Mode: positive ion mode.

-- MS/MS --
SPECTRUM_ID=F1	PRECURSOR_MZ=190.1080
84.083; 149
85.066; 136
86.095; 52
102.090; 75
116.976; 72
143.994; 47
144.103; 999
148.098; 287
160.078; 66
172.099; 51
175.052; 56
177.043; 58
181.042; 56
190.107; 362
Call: Precursor loses C2H2O to 148.098, CH2O2 to 144.103. The ion is C8H16NO4+. A better scan would help confirm this. It comes off at 0.6 min.

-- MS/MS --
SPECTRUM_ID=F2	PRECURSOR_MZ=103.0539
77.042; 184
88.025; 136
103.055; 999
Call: Tentative composition C8H7+. A better scan would help confirm this. It comes off at 0.7 min.

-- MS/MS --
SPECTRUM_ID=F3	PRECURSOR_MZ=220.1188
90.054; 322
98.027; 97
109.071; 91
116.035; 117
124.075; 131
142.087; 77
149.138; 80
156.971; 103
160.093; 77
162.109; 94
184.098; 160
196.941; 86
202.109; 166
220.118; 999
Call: Precursor loses H2O to 202.109, 2 H2O to 184.098. The ion is C9H18NO5+. It comes off at 0.9 min.

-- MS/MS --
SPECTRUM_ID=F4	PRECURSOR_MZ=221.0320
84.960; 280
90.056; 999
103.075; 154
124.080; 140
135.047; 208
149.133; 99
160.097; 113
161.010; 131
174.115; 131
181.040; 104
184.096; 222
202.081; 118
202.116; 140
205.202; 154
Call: Precursor loses C2H4O2 to 161.010. Fragments with one fitting formula: 90.056 C3H8NO2+. It comes off at 1.0 min.

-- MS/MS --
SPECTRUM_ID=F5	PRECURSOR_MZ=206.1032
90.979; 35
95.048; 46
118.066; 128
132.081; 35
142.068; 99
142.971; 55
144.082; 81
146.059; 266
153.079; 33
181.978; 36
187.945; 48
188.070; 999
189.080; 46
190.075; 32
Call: Unknown. It comes off at 1.5 min.

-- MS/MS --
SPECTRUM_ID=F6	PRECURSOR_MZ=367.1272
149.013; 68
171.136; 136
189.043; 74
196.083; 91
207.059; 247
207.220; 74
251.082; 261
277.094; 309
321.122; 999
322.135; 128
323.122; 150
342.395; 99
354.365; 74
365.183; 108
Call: Precursor loses CH2O2 to 321.122. Likely formula C20H18N2O5 ([M+H]+, ion C20H19N2O5+). A better scan would help confirm this. Confidence 0.76. It comes off at 2.2 min.

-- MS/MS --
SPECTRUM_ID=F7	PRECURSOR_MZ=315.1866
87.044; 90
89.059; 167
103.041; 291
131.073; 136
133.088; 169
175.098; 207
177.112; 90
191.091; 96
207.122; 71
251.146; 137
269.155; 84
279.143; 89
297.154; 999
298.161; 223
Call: Probably not a sample metabolite as such: magnesium adduct ion, MgC15H31O3S+. Confidence 0.50. It comes off at 2.2 min.

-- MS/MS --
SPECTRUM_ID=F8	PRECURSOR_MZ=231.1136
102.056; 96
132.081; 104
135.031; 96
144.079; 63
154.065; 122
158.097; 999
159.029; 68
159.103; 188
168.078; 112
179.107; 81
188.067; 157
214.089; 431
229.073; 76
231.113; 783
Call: [M+H]+ of C13H14N2O2; best candidate, uncertain: Tetrahydroharman-3-carboxylic acid, CC1NC(C(=O)O)Cc2c1[nH]c1ccccc21. Class: Harmala alkaloids. A better scan would help confirm this. Confidence 0.70. It comes off at 2.2 min.
Possible structures for C13H14N2O2 [M+H]+ (probability): Tetrahydroharman-3-carboxylic acid, CC1NC(C(=O)O)Cc2c1[nH]c1ccccc21, p=0.70 | something else, p=0.30

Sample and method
Organism or sample type: Homo sapiens
Instrument: maXis
Study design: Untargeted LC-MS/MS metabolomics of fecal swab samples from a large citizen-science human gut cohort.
Clinical group: unhealthy (not otherwise specified)
Extract: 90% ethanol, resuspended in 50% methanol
Material: feces
Project: AmericanGut3K dataset
Tags: Fecal
